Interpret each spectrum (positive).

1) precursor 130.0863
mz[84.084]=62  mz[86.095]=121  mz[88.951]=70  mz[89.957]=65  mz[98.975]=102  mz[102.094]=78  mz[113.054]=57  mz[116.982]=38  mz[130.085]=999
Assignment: Ion formula C6H12NO2+; adduct and structure open. It comes off at 0.9 min.

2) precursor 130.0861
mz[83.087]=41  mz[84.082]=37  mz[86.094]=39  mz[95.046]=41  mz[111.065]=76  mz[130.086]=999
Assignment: Ion formula probably C6H12NO2+. This scan alone may not settle the call. It comes off at 2.1 min.

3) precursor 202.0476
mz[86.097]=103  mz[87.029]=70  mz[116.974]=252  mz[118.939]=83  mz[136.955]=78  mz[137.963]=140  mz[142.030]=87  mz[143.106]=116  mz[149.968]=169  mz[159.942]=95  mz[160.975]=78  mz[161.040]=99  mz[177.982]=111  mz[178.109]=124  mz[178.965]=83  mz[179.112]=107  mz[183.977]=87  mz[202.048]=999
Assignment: Unknown. It comes off at 3.0 min.

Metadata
Acquired on: maXis
Run details: run type: blank
Dataset: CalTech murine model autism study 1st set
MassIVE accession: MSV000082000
